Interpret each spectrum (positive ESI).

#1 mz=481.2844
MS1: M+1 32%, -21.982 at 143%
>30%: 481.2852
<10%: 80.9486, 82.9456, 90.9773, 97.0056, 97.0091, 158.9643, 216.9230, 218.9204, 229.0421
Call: Best ion formula, uncertain: C28H43NaO3P+. This ion alone may not settle the call. Observed at 5.5 min. CE 27.5.

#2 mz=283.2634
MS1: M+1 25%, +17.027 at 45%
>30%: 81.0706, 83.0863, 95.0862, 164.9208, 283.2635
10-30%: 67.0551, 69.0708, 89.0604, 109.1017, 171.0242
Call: Likely formula C18H34O2 ([M+H]+, ion C18H35O2+). (p = 0.90). Observed at 5.3 min. CE 27.5.
Fragment ions: 67.0551 = C5H7+ | 69.0708 = C5H9+ | 81.0706 = C6H9+ | 83.0863 = C6H11+ | 95.0862 = C7H11+ | 109.1017 = C8H13+ | 283.2635 = C18H35O2+ (precursor)

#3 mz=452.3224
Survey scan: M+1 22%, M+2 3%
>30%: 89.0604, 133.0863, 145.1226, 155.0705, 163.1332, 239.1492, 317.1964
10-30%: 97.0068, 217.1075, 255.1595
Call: [M+NH4]+ of C22H42O8, probably Bis[2-(2-butoxyethoxy)ethyl] hexandioate, CCCCOCCOCCOC(=O)CCCCC(=O)OCCOCCOCCCC. (p = 0.71). Observed at 5.4 min. CE 27.5.
Fragment ions: 89.0604 = C4H9O2+ | 133.0863 = C6H13O3+ | 145.1226 = C8H17O2+ (*CCOCCOCCCC) | 155.0705 = C8H11O3+ | 163.1332 = C8H19O3+ (*OCCOCCOCCCC) | 217.1075 = C10H17O5+ | 239.1492 = C10H23O6+
Chance of each structure for C22H42O8 [M+NH4]+: 71% Bis[2-(2-butoxyethoxy)ethyl] hexandioate, CCCCOCCOCCOC(=O)CCCCC(=O)OCCOCCOCCCC | 29% something else

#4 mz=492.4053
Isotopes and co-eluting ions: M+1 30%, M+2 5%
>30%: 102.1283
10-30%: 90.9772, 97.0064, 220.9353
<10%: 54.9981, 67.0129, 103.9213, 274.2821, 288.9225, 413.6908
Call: Best ion formula, uncertain: C30H54NO4+. (p = 0.82). Observed at 5.4 min. CE 27.5.
Fragment ions: 102.1283 = C6H16N+

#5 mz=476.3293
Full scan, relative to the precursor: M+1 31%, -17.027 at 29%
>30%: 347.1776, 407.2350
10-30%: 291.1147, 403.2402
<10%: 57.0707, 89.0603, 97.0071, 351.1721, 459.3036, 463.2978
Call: [M+NH4]+ of C28H43O3P; best candidate, uncertain: bis(2,4-ditert-butylphenyl) hydrogen phosphite, CC(C)(C)c1ccc(OP(O)Oc2ccc(C(C)(C)C)cc2C(C)(C)C)c(C(C)(C)C)c1. Class: Benzene and substituted derivatives. (p = 0.57). Observed at 5.4 min. CE 27.5.
Fragment ions: 291.1147 = C16H20O3P+ | 347.1776 = C20H28O3P+ | 403.2402 = C24H36O3P+ (loss of C4H11N) | 459.3036 = C28H44O3P+ (loss of NH3)
Chance of each structure for C28H43O3P [M+NH4]+: 57% bis(2,4-ditert-butylphenyl) hydrogen phosphite, CC(C)(C)c1ccc(OP(O)Oc2ccc(C(C)(C)C)cc2C(C)(C)C)c(C(C)(C)C)c1 | 43% something else

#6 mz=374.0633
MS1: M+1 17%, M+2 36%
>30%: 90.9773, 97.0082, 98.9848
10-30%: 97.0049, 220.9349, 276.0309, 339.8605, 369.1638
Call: Likely inorganic or metal-containing ion. A better scan would help confirm this. (p = 0.78). Observed at 5.4 min. CE 27.5.

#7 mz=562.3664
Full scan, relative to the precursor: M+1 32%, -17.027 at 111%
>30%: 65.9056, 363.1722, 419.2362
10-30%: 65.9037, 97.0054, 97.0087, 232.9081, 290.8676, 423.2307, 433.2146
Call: No confident formula. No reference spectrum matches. Observed at 5.4 min. CE 27.5.

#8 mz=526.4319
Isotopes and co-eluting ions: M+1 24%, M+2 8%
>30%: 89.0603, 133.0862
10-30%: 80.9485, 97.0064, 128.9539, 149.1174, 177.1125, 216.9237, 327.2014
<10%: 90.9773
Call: Likely formula C27H56O8 ([M+NH4]+, ion C27H60NO8+). Class: Organooxygen compounds. A better scan would help confirm this. (p = 0.77). Observed at 5.5 min. CE 27.5.
Fragment ions: 149.1174 = C7H17O3+ | 327.2014 = C14H31O8+
Chance of each structure for C27H56O8 [M+NH4]+: 32% CCCCCCCCCCCCCOCCOCCOCCOCCOCCOCCOCCO | 5% CC(C)CCCCCCCCCCOCCOCCOCCOCCOCCOCCOCCO | 63% something else

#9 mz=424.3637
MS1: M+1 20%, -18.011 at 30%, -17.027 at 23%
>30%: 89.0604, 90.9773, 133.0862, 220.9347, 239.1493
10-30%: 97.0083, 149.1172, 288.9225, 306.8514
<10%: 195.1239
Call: Tentatively Laureth-5, CCCCCCCCCCCCOCCOCCOCCOCCOCCO or a related isomer (C22H46O6, [M+NH4]+). Class: Organooxygen compounds. (p = 0.58). Observed at 5.3 min. CE 27.5.
Fragment ions: 149.1172 = C7H17O3+ | 195.1239 = C8H19O5+ | 239.1493 = C10H23O6+
Chance of each structure for C22H46O6 [M+NH4]+: 58% Laureth-5, CCCCCCCCCCCCOCCOCCOCCOCCOCCO | 11% CCCCCCCCCCC(C)OCCOCCOCCOCCOCCO | 31% something else

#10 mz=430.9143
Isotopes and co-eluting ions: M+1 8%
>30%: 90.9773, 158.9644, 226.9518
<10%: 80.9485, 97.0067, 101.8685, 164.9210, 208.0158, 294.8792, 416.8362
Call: Probably not a sample metabolite as such: salt cluster ion, C6H6O12Na7+. (p = 0.84). Observed at 5.3 min. CE 27.5.

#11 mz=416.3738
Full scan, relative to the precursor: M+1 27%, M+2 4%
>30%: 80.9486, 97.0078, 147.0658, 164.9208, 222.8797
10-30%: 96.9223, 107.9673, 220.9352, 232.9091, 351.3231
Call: Best ion formula, uncertain: C24H50NO4+. A better scan would help confirm this. Much of the strong signal is not assigned to this ion. Observed at 5.3 min. CE 27.5.

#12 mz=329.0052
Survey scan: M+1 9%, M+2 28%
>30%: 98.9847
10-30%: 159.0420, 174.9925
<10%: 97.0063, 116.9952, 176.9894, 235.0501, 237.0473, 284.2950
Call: Best ion formula, uncertain: C9H19Cl3O4P+. The selected precursor is its M+2 isotope peak. Observed at 5.5 min. CE 27.5.

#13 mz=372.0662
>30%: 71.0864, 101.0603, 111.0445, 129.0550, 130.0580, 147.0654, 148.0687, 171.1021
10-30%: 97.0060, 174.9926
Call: Fragments with one fitting formula: 111.0445 C6H7O2+, 101.0603 C5H9O2+, 71.0864 C5H11+. No confident formula. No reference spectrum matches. The spectrum may be mixed. Observed at 5.5 min. CE 27.5.

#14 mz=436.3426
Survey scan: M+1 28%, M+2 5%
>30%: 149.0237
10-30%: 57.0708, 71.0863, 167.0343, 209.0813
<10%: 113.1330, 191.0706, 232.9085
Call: Likely formula C26H42O4 ([M+NH4]+, ion C26H46NO4+). Class: Benzene and substituted derivatives. (p = 0.92). Observed at 5.4 min. CE 27.5.
Fragment ions: 57.0708 = C4H9+ | 71.0863 = C5H11+ | 149.0237 = C8H5O3+ | 167.0343 = C8H7O4+ | 191.0706 = C11H11O3+ | 209.0813 = C11H13O4+
Chance of each structure for C26H42O4 [M+NH4]+: 11% Dinonyl phthalate, CCCCCCCCCOC(=O)c1ccccc1C(=O)OCCCCCCCCC | 5% Octyl decyl phthalate, CCCCCCCCCCOC(=O)c1ccccc1C(=O)OCCCCCCCC | 4% 1-O-heptyl 2-O-undecyl benzene-1,2-dicarboxylate, CCCCCCCCCCCOC(=O)c1ccccc1C(=O)OCCCCCCC | 3% bis(2-ethylheptyl) benzene-1,2-dicarboxylate, CCCCCC(CC)COC(=O)c1ccccc1C(=O)OCC(CC)CCCCC | 77% something else

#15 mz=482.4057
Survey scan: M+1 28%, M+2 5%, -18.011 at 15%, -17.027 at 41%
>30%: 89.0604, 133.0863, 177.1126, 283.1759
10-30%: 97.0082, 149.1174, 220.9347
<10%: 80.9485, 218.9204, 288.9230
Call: Likely formula C25H52O7 ([M+NH4]+, ion C25H56NO7+). Class: Organooxygen compounds. (p = 0.88). Observed at 5.4 min. CE 27.5.
Fragment ions: 149.1174 = C7H17O3+ | 283.1759 = C12H27O7+
Chance of each structure for C25H52O7 [M+NH4]+: 27% CCCCCCCCCCCCCOCCOCCOCCOCCOCCOCCO | 8% CCCCCCCCCCCC(C)OCCOCCOCCOCCOCCOCCO (in silico) | 65% something else

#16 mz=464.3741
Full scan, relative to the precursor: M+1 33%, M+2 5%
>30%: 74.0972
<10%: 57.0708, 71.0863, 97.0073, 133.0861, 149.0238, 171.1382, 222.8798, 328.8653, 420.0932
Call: Best ion formula, uncertain: C28H50NO4+. (p = 0.81). Observed at 5.4 min. CE 27.5.
Fragment ions: 57.0708 = C4H9+ | 71.0863 = C5H11+

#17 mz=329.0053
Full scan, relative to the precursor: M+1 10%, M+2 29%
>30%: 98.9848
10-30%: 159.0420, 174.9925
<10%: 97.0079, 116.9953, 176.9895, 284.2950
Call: Best ion formula, uncertain: C9H19Cl3O4P+. The selected precursor is its M+2 isotope peak. Observed at 5.3 min. CE 27.5.

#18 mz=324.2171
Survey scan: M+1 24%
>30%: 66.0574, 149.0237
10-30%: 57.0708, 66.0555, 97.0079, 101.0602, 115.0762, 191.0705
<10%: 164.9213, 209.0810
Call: Best ion formula, uncertain: C18H30NO4+. (p = 0.74). Observed at 5.4 min. CE 27.5.
Fragment ions: 57.0708 = C4H9+ | 101.0602 = C5H9O2+ | 115.0762 = C6H11O2+ | 149.0237 = C8H5O3+ | 209.0810 = C11H13O4+

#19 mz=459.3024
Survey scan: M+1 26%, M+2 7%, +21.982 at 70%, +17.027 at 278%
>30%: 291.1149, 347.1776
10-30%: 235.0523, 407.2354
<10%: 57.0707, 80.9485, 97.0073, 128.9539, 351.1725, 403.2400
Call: [M+H]+ of C28H43O3P; best candidate, uncertain: bis(2,4-ditert-butylphenyl) hydrogen phosphite, CC(C)(C)c1ccc(OP(O)Oc2ccc(C(C)(C)C)cc2C(C)(C)C)c(C(C)(C)C)c1. Class: Benzene and substituted derivatives. (p = 0.60). Observed at 5.4 min. CE 27.5.
Fragment ions: 57.0707 = C4H9+ | 235.0523 = C12H12O3P+ | 291.1149 = C16H20O3P+ | 347.1776 = C20H28O3P+ | 403.2400 = C24H36O3P+ (loss of C4H8)
Chance of each structure for C28H43O3P [M+H]+: 60% bis(2,4-ditert-butylphenyl) hydrogen phosphite, CC(C)(C)c1ccc(OP(O)Oc2ccc(C(C)(C)C)cc2C(C)(C)C)c(C(C)(C)C)c1 | 40% something else

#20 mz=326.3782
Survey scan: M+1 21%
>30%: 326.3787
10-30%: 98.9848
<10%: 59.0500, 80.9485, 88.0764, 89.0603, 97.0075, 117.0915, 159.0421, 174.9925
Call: Best ion formula, uncertain: C22H48N+. This spectrum alone may not be enough to confirm it. Observed at 5.5 min. CE 27.5.

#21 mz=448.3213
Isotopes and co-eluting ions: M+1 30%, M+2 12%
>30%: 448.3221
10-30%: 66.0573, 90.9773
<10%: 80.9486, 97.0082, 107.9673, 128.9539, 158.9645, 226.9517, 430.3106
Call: No confident formula. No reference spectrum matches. Observed at 5.4 min. CE 27.5.

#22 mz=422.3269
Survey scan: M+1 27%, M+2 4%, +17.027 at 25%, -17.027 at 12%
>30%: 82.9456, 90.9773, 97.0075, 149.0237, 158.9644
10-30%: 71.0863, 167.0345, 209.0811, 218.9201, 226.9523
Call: The ion is C25H44NO4+. Much of the strong signal is not assigned to this ion. Observed at 5.3 min. CE 27.5.

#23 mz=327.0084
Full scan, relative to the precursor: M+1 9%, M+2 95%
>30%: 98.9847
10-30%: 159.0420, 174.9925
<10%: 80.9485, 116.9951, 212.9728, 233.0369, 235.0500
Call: Best ion formula, uncertain: C9H19Cl3O4P+. Observed at 5.3 min. CE 27.5.

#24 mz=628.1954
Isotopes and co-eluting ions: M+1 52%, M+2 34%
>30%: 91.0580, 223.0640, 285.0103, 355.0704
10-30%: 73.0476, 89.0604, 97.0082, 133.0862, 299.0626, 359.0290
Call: Likely siloxane background ion. (p = 0.95). Observed at 5.4 min. CE 27.5.

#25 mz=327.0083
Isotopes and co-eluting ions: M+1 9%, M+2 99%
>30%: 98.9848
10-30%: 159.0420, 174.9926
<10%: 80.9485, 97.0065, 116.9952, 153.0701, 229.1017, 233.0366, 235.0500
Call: Best ion formula, uncertain: C9H19Cl3O4P+. Observed at 5.5 min. CE 27.5.

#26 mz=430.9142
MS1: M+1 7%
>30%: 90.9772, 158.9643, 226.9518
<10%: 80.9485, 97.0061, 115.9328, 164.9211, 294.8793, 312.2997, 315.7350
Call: Probably not a sample metabolite as such: salt cluster ion, C6H6O12Na7+. (p = 0.84). Observed at 5.5 min. CE 27.5.

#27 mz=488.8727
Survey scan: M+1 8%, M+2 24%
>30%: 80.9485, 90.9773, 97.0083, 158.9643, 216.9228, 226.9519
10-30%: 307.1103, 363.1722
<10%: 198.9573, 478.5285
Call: Likely inorganic or metal-containing ion. (p = 0.80). Observed at 5.5 min. CE 27.5.

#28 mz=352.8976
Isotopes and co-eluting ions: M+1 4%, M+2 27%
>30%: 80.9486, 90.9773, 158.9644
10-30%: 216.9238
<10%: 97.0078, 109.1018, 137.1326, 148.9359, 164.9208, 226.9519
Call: Likely inorganic or metal-containing ion. (p = 0.80). Observed at 5.5 min. CE 27.5.

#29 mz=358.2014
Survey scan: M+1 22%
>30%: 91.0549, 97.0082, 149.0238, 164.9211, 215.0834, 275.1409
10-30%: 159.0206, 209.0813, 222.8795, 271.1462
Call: Best ion formula, uncertain: C21H28NO4+. A better scan would help confirm this. Much of the strong signal is not assigned to this ion. Observed at 5.4 min. CE 27.5.

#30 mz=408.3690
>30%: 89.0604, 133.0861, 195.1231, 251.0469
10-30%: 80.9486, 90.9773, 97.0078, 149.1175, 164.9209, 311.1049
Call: Best ion formula, uncertain: C22H50NO5+. (p = 0.64) The spectrum may be mixed. Observed at 5.4 min. CE 27.5.
Fragment ions: 149.1175 = C7H17O3+ | 195.1231 = C8H19O5+
Chance of each structure for C22H46O5 [M+NH4]+: 39% 2-[2-[2-(2-tetradecoxyethoxy)ethoxy]ethoxy]ethanol, CCCCCCCCCCCCCCOCCOCCOCCOCCO | 3% CCCCCCCCCCCCC(C)OCCOCCOCCOCCO (in silico) | 58% something else

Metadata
Organism: Homo sapiens
MS platform: Thermo Q Exactive Orbitrap
Preparation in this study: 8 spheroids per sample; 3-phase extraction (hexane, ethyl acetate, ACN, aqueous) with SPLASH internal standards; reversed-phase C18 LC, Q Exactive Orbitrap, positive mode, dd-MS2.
Treatment: adipogenic differentiation cocktail
Time: day 12
Strain: TERT-hWA
Extract: hexane phase
Material: Adipocyte spheroids
Method: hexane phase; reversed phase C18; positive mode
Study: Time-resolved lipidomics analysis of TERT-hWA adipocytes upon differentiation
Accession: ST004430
